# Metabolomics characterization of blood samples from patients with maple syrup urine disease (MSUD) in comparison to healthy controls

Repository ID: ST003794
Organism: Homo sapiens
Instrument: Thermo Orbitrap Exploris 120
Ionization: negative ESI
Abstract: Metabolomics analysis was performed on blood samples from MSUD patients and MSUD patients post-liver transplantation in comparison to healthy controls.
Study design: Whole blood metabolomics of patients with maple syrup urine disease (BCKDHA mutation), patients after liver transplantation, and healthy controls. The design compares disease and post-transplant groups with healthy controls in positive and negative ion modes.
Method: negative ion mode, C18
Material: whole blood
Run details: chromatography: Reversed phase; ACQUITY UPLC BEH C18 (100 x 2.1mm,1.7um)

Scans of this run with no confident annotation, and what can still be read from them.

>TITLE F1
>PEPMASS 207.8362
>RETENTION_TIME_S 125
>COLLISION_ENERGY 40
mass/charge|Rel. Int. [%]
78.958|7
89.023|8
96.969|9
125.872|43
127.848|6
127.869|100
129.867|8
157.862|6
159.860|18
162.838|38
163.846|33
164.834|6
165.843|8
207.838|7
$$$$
Reads as inorganic or metal-containing ion.

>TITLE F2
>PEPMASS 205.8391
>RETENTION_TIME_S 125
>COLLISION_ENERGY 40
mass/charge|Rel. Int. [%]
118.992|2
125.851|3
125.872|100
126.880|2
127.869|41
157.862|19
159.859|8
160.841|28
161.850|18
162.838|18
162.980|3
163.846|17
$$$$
Reads as inorganic or metal-containing ion.

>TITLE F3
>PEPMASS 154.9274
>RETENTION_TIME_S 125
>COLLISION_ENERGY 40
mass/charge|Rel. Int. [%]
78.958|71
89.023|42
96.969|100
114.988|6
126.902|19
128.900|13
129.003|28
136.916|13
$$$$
Reads as inorganic or metal-containing ion.

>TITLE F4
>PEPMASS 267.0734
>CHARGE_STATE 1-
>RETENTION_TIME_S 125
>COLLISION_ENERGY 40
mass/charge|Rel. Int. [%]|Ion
78.958|5|
135.030|100|C5H3N4O-
136.034|5|
202.028|3|
215.053|5|
267.073|53|precursor
$$$$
Ion C10H11N4O5-, likely [M-H]- of C10H12N4O5; structure open.
Structure candidates for C10H12N4O5 [M-H]-, most likely first: Inosine, O=c1nc[nH]c2c1ncn2C1OC(CO)C(O)C1O 34%; Allopurinol riboside, OCC1OC(n2ncc3c(O)ncnc32)C(O)C1O 10%; none of these 56%

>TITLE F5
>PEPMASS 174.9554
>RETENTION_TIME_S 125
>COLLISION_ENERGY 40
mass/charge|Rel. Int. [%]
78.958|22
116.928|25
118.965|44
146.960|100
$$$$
Likely calcium adduct ion: CaC3H3O6-.

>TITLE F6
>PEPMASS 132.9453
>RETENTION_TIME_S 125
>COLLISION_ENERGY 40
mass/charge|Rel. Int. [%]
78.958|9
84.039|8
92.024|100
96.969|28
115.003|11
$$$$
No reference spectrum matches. Formula: undetermined. Precursor loses HCl to 96.969.

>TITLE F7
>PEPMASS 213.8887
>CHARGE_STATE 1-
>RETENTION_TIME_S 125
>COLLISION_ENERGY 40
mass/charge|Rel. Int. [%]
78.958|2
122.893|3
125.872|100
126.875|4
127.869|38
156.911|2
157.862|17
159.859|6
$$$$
Reads as inorganic or metal-containing ion.

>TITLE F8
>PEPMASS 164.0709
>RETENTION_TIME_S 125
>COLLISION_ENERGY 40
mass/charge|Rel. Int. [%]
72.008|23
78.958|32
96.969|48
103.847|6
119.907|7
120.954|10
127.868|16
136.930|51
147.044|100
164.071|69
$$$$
The ion is C9H10NO2-. A better scan would help confirm this. The spectrum may be mixed.
